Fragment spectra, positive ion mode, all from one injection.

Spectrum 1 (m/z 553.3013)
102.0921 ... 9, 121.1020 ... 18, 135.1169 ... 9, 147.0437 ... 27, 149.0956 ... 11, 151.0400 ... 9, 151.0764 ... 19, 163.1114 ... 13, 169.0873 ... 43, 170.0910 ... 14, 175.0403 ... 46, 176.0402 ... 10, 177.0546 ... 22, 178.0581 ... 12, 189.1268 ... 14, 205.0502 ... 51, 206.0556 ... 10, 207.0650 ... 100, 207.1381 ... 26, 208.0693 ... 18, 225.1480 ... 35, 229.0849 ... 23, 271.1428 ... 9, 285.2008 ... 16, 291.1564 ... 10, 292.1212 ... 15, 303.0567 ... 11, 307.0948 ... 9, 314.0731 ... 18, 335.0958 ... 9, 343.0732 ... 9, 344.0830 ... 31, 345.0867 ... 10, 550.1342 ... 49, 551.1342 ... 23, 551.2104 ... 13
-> Best ion formula, uncertain: C29H45O10+. A better scan would help confirm this. RT 159 s.

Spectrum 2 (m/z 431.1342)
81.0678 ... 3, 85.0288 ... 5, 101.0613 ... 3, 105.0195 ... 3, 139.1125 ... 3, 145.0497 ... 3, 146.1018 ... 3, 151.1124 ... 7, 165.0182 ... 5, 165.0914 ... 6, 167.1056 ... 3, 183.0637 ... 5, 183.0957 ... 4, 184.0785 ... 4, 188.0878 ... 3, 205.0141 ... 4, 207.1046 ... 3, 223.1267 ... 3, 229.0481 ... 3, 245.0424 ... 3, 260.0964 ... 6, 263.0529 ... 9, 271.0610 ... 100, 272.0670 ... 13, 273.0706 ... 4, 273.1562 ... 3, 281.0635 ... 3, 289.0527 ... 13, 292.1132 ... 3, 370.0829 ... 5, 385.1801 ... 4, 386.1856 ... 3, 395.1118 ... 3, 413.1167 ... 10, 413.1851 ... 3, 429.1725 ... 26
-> Best ion formula, uncertain: C22H23O9+. Estimated probability 0.88. RT 166 s.
Peak assignments: 85.0288 = C4H5O2+; 151.1124 = C10H15O+; 165.0182 = C8H5O4+; 165.0914 = C10H13O2+; 271.0610 = C15H11O5+

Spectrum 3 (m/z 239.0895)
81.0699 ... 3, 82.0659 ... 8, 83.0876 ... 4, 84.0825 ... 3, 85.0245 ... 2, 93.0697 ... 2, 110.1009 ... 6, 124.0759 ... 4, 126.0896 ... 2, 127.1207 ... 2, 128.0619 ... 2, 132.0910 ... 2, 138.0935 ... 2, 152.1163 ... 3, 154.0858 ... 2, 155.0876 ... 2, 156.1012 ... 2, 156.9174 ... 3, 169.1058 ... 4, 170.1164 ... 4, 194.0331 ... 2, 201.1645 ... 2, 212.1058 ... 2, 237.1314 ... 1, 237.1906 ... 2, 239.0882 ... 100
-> By mass alone: 93.0697 C7H9+, 81.0699 C6H9+. RT 168 s.

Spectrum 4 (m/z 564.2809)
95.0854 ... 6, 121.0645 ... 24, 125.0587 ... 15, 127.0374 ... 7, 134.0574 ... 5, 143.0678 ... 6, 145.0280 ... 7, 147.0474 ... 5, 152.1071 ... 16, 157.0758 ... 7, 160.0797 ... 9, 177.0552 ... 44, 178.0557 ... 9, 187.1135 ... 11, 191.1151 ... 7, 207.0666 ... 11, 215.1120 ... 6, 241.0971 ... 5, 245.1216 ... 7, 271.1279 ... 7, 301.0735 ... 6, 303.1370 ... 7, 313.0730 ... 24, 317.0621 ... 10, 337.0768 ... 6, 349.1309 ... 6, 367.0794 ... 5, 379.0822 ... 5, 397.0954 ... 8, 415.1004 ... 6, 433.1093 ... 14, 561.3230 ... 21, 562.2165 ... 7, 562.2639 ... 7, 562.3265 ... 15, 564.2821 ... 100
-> By mass alone: 157.0758 C10H9N2+, 152.1071 C9H14NO+, 95.0854 C7H11+. RT 174 s.

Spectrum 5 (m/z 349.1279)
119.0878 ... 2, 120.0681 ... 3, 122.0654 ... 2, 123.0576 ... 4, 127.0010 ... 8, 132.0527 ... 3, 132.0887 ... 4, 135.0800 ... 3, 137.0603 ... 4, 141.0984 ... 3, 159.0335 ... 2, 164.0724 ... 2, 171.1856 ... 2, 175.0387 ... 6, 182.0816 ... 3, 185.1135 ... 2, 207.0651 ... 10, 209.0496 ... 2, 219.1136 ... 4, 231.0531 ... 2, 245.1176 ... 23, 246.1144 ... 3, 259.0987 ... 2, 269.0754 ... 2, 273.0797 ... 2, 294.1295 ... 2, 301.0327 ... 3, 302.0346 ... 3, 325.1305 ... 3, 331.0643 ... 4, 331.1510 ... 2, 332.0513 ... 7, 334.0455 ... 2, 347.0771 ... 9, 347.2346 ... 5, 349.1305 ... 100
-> By mass alone: 137.0603 C8H9O2+. RT 175 s.

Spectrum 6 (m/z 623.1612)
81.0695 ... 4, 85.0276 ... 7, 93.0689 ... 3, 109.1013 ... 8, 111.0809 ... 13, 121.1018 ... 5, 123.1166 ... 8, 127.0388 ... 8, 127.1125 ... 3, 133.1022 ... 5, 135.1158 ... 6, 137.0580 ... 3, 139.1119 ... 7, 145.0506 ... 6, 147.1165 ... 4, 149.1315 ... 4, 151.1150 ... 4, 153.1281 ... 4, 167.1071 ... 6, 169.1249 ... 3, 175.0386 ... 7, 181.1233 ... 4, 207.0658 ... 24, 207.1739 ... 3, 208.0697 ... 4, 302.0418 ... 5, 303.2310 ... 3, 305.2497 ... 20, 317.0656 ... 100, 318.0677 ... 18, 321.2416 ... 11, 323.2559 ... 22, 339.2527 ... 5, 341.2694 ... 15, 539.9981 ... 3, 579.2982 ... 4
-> Ion C28H31O16+, likely [M+H]+ of C28H30O16; structure open. Estimated probability 0.88. RT 182 s.
Peak assignments: 85.0276 = C4H5O2+; 109.1013 = C8H13+; 111.0809 = C7H11O+; 121.1018 = C9H13+; 123.1166 = C9H15+; 127.0388 = C6H7O3+; 133.1022 = C10H13+; 139.1119 = C9H15O+; 147.1165 = C11H15+; 153.1281 = C10H17O+; 167.1071 = C10H15O2+; 175.0386 = C10H7O3+; 207.0658 = C11H11O4+; 317.0656 = C16H13O7+

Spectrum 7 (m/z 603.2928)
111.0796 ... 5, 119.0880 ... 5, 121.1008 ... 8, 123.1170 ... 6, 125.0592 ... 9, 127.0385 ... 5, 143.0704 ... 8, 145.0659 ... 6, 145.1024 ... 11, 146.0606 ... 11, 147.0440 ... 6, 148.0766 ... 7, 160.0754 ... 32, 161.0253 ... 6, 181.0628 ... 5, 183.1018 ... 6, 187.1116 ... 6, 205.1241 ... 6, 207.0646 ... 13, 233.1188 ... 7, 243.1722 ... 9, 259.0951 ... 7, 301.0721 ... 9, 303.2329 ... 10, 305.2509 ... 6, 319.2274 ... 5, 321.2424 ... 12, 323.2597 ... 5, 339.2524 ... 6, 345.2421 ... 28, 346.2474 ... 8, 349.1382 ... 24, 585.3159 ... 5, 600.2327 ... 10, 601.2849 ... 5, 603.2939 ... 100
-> By mass alone: 143.0704 C7H11O3+, 123.1170 C9H15+, 121.1008 C9H13+. RT 182 s.

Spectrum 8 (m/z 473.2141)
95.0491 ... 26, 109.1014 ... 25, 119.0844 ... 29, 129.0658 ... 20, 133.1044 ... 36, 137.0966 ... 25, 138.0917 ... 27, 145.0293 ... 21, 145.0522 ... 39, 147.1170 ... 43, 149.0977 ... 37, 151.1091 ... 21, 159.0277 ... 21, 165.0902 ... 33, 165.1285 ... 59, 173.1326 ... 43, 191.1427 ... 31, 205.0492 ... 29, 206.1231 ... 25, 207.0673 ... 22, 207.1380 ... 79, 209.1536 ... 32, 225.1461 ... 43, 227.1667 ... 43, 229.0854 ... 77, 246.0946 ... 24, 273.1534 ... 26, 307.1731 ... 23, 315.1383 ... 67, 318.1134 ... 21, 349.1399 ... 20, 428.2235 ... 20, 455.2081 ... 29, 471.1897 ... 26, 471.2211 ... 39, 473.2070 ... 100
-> By mass alone: 173.1326 C13H17+, 147.1170 C11H15+, 138.0917 C8H12NO+, 137.0966 C9H13O+, 129.0658 C5H9N2O2+, 109.1014 C8H13+, 95.0491 C6H7O+. RT 182 s.

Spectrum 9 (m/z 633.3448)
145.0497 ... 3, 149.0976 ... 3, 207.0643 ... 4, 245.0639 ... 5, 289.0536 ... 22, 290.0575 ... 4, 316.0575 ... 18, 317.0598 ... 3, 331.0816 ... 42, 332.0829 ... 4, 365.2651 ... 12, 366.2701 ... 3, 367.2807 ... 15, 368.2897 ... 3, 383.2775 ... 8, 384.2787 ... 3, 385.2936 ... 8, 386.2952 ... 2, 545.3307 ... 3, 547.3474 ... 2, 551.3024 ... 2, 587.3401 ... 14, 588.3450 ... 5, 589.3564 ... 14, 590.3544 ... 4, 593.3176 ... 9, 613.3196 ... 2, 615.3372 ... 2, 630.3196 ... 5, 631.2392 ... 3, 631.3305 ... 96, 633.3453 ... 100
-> Neutral losses: CO2 to 589.3564, CH2O2 to 587.3401. RT 206 s.

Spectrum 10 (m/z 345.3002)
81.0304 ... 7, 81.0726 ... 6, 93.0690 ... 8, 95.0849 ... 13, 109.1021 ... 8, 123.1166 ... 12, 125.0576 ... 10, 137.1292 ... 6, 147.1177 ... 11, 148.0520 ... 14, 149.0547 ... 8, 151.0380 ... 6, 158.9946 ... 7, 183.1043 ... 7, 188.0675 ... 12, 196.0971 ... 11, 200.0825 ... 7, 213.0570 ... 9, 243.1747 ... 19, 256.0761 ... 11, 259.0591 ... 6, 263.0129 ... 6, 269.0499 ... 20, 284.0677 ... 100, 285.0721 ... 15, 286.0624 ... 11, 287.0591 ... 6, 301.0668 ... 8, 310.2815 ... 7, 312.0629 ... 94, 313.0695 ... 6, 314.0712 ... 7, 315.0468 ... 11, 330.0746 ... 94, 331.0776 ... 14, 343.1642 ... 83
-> By mass alone: 123.1166 C9H15+, 95.0849 C7H11+. RT 206 s.

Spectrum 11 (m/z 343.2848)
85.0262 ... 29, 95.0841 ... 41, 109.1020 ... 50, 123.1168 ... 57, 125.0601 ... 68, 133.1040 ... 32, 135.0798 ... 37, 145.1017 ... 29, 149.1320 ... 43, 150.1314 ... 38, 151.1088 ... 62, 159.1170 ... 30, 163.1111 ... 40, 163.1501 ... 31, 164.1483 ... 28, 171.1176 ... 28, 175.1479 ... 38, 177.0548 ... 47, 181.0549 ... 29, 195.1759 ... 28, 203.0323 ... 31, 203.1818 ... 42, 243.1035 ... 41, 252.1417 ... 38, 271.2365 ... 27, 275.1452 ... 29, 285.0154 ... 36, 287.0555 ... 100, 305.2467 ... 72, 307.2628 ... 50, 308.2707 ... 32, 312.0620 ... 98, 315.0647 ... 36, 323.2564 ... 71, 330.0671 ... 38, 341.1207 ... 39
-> Best ion formula, uncertain: C20H39O4+. Much of the strong signal is not assigned to this ion. RT 214 s.

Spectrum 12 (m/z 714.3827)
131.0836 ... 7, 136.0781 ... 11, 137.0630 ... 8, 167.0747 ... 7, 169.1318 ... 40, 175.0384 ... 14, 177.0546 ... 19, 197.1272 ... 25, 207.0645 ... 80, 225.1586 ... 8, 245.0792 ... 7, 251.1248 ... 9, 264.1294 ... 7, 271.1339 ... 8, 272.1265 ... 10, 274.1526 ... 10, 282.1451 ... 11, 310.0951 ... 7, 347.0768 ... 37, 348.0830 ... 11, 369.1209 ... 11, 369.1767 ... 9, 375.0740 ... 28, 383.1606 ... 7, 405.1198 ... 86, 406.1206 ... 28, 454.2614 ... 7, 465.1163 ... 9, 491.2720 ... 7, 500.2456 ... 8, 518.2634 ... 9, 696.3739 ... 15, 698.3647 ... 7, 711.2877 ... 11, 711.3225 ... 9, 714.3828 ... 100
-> Best ion formula, uncertain: C35H52N7O9+. A better scan would help confirm this. Estimated probability 0.63. RT 218 s.
Ranked candidates for C35H51N7O9 [M+H]+: 0.11 CC(C)C1NC(=O)C2CCCN2C(=O)C(C(C)C)NC(=O)C2CCCN2C(=O)C(C(C)O)NC(=O)CNC(=O)C(Cc2ccc(O)cc2)NC1=O (in silico); 0.89 something else
Peak assignments: 175.0384 = C10H7O3+; 177.0546 = C10H9O3+; 197.1272 = C8H15N5O+•; 207.0645 = C11H11O4+; 245.0792 = C10H9N6O2+; 264.1294 = C8H18N5O5+; 271.1339 = C17H19O3+; 272.1265 = C12H14N7O+; 282.1451 = C13H20N3O4+; 369.1767 = C16H25N4O6+; 405.1198 = C20H21O9+; 454.2614 = C16H36N7O8+; 491.2720 = C21H39N4O9+; 500.2456 = C20H34N7O8+; 696.3739 = C35H50N7O8+; 714.3828 = C35H52N7O9+ (precursor)

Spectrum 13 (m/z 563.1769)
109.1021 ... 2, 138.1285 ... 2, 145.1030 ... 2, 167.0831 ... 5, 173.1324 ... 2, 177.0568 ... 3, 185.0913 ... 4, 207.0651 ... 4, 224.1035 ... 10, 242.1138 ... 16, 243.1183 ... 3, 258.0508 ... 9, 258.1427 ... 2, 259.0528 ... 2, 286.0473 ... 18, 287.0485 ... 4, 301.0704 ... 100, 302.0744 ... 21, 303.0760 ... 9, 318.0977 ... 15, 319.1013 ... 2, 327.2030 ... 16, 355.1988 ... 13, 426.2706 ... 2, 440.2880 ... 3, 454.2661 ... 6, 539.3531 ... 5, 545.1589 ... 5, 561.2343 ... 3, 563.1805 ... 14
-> Ion C27H31O13+, likely [M+H]+ of C27H30O13; structure open. Likely class: Flavonoids. Estimated probability 0.84. RT 222 s.
Peak assignments: 286.0473 = C15H10O6+•; 301.0704 = C16H13O6+; 563.1805 = C27H31O13+ (precursor)

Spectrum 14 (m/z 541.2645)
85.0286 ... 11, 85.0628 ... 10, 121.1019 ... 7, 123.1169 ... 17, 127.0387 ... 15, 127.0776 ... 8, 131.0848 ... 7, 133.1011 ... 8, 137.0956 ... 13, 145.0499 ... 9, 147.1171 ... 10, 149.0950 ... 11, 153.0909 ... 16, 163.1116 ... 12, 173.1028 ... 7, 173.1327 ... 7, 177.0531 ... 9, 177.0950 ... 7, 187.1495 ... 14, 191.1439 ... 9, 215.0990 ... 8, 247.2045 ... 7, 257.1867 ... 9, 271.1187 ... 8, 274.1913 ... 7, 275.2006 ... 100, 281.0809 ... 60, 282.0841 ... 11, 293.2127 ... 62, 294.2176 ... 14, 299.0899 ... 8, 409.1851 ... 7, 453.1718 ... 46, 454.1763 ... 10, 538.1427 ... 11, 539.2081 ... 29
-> The ion is C27H41O11+. A better scan would help confirm this. Estimated probability 0.91. RT 224 s.
Peak assignments: 85.0286 = C4H5O2+; 121.1019 = C9H13+; 123.1169 = C9H15+; 127.0387 = C6H7O3+; 131.0848 = C10H11+; 133.1011 = C10H13+; 137.0956 = C9H13O+; 145.0499 = C6H9O4+; 147.1171 = C11H15+; 153.0909 = C9H13O2+; 163.1116 = C11H15O+; 173.1327 = C13H17+; 191.1439 = C13H19O+; 271.1187 = C13H19O6+; 275.2006 = C18H27O2+; 281.0809 = C17H13O4+; 409.1851 = C21H29O8+

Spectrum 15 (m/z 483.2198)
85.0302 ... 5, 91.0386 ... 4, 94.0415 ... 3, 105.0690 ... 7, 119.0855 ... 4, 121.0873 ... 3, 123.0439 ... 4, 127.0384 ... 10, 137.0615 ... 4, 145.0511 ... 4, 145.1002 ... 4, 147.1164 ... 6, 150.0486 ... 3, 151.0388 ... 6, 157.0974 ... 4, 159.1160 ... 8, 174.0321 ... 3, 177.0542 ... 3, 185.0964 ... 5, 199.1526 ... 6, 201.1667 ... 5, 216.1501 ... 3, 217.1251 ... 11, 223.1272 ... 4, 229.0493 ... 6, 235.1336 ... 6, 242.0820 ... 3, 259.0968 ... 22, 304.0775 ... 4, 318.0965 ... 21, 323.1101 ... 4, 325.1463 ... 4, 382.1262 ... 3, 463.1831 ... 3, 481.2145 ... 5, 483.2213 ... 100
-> By mass alone: 157.0974 C7H13N2O2+, 147.1164 C11H15+, 145.0511 C7H5N4+, 123.0439 C7H7O2+, 119.0855 C9H11+, 91.0386 C3H7O3+. RT 227 s.

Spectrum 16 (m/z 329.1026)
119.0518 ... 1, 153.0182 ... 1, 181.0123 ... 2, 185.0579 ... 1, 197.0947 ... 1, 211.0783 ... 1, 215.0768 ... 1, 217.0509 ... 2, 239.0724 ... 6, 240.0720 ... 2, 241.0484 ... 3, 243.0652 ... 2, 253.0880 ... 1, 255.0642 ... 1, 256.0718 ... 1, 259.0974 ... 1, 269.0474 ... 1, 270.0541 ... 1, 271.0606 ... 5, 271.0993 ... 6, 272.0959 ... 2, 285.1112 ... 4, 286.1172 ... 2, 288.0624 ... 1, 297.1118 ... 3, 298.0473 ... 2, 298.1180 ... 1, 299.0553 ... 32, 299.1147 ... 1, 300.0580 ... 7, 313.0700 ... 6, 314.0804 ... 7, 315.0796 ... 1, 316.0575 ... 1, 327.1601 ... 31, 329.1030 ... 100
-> Best ion formula, uncertain: C18H17O6+. A better scan would help confirm this. RT 227 s.

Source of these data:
Species: Citrus sinensis
MS platform: maXis 4G
Preparation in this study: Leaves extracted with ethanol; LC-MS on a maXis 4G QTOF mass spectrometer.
Method: maXis 4G LC-MS
Extract: ethanol
Material: leaf
Data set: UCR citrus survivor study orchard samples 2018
